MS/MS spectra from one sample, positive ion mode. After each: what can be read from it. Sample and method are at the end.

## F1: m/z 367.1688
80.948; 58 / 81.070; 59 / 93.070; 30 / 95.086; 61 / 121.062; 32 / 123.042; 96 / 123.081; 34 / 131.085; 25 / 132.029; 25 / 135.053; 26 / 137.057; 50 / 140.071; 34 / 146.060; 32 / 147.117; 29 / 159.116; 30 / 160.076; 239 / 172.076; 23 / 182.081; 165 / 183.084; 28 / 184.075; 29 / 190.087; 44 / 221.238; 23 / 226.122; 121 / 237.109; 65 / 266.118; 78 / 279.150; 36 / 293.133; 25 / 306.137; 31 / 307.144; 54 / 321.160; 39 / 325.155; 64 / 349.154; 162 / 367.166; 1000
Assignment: Low-mass fragments fit 160.076 C10H10NO+, 147.117 C11H15+, 140.071 C7H10NO2+, 123.081 C8H11O+, 95.086 C7H11+, 93.070 C7H9+, 81.070 C6H9+. Formula: undetermined. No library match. Retention 11.5 min.

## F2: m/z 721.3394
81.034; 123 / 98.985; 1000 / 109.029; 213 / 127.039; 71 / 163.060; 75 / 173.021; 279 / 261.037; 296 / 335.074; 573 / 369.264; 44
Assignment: Low-mass fragments fit 163.060 C6H11O5+, 127.039 C6H7O3+, 109.029 C6H5O2+, 81.034 C5H5O+. Tentative formulas, best first: C35H54NaO14+ 0.20. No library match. Retention 10.4 min.

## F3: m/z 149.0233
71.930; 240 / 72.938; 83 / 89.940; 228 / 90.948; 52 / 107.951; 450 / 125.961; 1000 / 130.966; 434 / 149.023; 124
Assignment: Reads as inorganic or metal-containing ion. Retention 1.1 min.

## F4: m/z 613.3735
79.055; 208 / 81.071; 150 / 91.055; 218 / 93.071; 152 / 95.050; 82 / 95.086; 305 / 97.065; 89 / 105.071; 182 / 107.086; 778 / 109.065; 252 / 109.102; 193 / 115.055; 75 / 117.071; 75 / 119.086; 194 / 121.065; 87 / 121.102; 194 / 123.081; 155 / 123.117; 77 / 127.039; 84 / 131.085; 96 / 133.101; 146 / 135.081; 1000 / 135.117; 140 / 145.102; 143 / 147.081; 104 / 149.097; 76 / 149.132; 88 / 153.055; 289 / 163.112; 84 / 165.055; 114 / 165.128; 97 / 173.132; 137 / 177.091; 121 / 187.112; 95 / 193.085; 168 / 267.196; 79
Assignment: Tentative composition C36H53O8+. Retention 12.2 min.
Assigned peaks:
267.196 C16H27O3+
193.085 C11H13O3+
187.112 C13H15O+
177.091 C11H13O2+
173.132 C13H17+
165.128 C11H17O+
165.055 C9H9O3+
163.112 C11H15O+
153.055 C8H9O3+
149.132 C11H17+
149.097 C10H13O+
147.081 C10H11O+
145.102 C11H13+
135.117 C10H15+
135.081 C9H11O+
133.101 C10H13+
131.085 C10H11+
127.039 C6H7O3+
123.117 C9H15+
123.081 C8H11O+
121.102 C9H13+
121.065 C8H9O+
119.086 C9H11+
117.071 C9H9+
115.055 C9H7+
109.102 C8H13+
109.065 C7H9O+
107.086 C8H11+
105.071 C8H9+
97.065 C6H9O+
95.086 C7H11+
95.050 C6H7O+
93.071 C7H9+
91.055 C7H7+
81.071 C6H9+
79.055 C6H7+

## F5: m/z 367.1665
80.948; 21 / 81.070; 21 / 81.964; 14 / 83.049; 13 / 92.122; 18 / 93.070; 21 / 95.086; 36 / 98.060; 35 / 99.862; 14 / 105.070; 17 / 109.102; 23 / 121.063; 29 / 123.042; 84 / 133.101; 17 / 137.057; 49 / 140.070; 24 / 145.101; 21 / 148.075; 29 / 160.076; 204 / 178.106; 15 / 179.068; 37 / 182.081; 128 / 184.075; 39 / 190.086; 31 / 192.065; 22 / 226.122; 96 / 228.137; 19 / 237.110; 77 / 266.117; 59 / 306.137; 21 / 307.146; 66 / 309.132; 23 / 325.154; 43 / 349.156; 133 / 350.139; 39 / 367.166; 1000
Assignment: Tentative composition C21H23N2O4+. Retention 12.2 min.
Assigned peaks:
367.166 C21H23N2O4+ (precursor)
350.139 C21H20NO4+
349.156 C21H21N2O3+
307.146 C19H19N2O2+
306.137 C19H18N2O2+•
226.122 C15H16NO+
190.086 C11H12NO2+
182.081 C9H12NO3+
160.076 C10H10NO+
148.075 C9H10NO+
145.101 C11H13+
140.070 C7H10NO2+
133.101 C10H13+
109.102 C8H13+
105.070 C8H9+
98.060 C5H8NO+
95.086 C7H11+
93.070 C7H9+
83.049 C5H7O+
81.070 C6H9+

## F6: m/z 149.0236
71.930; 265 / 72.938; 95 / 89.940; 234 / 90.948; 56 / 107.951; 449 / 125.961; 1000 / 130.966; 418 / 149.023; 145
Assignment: Reads as inorganic or metal-containing ion. Retention 1.5 min.

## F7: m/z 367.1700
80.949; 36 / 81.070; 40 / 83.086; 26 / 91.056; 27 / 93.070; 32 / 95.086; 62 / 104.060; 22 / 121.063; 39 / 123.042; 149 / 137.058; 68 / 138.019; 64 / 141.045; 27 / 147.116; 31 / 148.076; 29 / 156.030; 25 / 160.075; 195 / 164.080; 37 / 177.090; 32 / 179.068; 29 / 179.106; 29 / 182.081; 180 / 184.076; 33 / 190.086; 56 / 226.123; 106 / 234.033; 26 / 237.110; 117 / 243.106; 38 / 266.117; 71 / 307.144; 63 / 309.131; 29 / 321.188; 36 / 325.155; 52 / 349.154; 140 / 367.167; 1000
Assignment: Low-mass fragments fit 156.030 C6H6NO4+, 148.076 C9H10NO+, 141.045 C9H5N2+, 138.019 C6H4NO3+, 95.086 C7H11+, 93.070 C7H9+, 81.070 C6H9+. Formula: undetermined. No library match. Retention 12.7 min.

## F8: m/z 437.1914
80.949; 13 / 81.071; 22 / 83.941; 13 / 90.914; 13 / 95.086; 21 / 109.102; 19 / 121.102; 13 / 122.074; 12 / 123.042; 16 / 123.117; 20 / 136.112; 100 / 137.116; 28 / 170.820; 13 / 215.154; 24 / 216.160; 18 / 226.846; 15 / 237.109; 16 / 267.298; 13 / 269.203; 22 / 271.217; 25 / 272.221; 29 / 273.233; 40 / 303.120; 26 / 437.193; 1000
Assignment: Low-mass fragments fit 136.112 C9H14N+, 123.117 C9H15+, 121.102 C9H13+, 109.102 C8H13+, 95.086 C7H11+, 81.071 C6H9+. Tentative formulas, best first: C21H29N2O8+ 0.25. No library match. Retention 13.1 min.

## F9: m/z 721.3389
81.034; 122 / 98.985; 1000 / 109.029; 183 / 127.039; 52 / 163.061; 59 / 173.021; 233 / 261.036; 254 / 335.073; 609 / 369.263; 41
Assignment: Low-mass fragments fit 163.061 C6H11O5+, 127.039 C6H7O3+, 109.029 C6H5O2+, 81.034 C5H5O+. Formula: undetermined. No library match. Retention 11.6 min.

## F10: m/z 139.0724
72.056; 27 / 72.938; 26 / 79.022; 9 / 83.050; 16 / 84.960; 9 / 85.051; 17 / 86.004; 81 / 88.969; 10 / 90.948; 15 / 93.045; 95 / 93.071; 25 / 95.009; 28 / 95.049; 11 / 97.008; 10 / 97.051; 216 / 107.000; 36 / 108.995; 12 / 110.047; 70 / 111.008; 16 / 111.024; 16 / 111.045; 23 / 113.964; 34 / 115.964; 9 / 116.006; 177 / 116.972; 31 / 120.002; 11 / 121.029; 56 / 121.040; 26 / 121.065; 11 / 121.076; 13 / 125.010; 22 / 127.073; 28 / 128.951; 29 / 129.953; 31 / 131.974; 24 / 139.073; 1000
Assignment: Tentative composition C4H7N6+. This spectrum alone may not be enough to confirm it. Retention 1.3 min.

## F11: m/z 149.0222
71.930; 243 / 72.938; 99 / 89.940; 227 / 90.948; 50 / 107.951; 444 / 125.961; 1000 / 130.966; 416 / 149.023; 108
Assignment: Reads as inorganic or metal-containing ion. Retention 0.9 min.

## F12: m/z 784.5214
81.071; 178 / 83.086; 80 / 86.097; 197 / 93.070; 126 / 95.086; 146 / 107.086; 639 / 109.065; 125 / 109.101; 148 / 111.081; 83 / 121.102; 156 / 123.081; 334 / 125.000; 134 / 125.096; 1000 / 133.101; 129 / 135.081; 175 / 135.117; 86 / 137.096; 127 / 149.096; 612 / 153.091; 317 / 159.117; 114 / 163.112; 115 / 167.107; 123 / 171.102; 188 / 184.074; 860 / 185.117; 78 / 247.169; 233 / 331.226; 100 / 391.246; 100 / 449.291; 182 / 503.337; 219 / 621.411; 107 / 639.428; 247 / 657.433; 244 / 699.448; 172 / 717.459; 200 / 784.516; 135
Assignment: Low-mass fragments fit 171.102 C9H15O3+, 163.112 C11H15O+, 159.117 C12H15+, 149.096 C10H13O+, 137.096 C9H13O+, 135.117 C10H15+, 135.081 C9H11O+, 133.101 C10H13+, 125.096 C8H13O+, 123.081 C8H11O+, 121.102 C9H13+, 111.081 C7H11O+, 109.101 C8H13+, 109.065 C7H9O+, 107.086 C8H11+, 95.086 C7H11+, 93.070 C7H9+, 86.097 C5H12N+, 83.086 C6H11+, 81.071 C6H9+. Formula: undetermined. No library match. Retention 13.0 min.

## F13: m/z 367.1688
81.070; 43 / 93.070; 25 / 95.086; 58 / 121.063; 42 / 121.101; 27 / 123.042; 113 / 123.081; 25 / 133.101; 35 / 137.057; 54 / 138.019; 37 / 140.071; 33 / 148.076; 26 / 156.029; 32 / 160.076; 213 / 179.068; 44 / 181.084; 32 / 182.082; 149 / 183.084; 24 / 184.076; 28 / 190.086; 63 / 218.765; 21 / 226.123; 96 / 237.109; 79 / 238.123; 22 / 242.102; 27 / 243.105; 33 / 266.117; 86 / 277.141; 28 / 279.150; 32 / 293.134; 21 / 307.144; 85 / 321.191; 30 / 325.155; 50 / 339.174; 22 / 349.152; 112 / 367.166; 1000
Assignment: Low-mass fragments fit 148.076 C9H10NO+, 140.071 C7H10NO2+, 133.101 C10H13+, 123.081 C8H11O+, 121.101 C9H13+, 95.086 C7H11+, 93.070 C7H9+, 81.070 C6H9+. Formula: undetermined. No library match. Retention 12.5 min.

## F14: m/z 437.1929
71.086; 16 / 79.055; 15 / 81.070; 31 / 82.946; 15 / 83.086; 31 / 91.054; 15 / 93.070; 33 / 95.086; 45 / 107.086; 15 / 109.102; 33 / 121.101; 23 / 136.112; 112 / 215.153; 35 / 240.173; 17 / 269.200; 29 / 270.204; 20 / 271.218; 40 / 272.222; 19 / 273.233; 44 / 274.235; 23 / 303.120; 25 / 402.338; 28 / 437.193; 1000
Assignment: Tentative composition C24H30NaO6+. This scan alone may not settle the call. Retention 12.9 min.

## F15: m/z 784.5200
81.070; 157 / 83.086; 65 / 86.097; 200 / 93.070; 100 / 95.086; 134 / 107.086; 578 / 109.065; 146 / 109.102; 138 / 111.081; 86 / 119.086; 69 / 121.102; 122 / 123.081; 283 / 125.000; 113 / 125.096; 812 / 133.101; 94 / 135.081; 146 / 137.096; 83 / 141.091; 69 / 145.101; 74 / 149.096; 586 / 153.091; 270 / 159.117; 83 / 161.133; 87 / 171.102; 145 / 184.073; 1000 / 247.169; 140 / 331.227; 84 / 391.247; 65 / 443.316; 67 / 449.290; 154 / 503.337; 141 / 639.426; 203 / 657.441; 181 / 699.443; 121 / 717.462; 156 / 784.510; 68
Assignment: Low-mass fragments fit 171.102 C9H15O3+, 161.133 C12H17+, 159.117 C12H15+, 149.096 C10H13O+, 145.101 C11H13+, 141.091 C8H13O2+, 137.096 C9H13O+, 135.081 C9H11O+, 133.101 C10H13+, 125.096 C8H13O+, 123.081 C8H11O+, 121.102 C9H13+, 119.086 C9H11+, 111.081 C7H11O+, 109.102 C8H13+, 109.065 C7H9O+, 107.086 C8H11+, 95.086 C7H11+, 93.070 C7H9+, 83.086 C6H11+, 81.070 C6H9+. Formula: undetermined. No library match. Retention 13.0 min.

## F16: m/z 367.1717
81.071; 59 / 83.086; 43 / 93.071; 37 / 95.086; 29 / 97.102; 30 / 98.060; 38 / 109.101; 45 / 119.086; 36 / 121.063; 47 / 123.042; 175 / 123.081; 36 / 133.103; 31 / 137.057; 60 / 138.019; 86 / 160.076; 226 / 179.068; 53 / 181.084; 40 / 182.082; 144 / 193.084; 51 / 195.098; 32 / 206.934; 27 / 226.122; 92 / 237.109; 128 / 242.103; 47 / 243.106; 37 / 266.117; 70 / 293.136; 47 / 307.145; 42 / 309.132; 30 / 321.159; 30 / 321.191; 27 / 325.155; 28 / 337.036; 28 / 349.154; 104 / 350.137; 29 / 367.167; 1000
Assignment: Low-mass fragments fit 160.076 C10H10NO+, 123.081 C8H11O+, 119.086 C9H11+, 109.101 C8H13+, 98.060 C5H8NO+, 97.102 C7H13+, 95.086 C7H11+, 93.071 C7H9+, 83.086 C6H11+. Formula: undetermined. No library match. Retention 12.7 min.

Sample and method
Method: UHPLC Q Exactive Orbitrap
Run type: blank
Title: Ocean Sediments
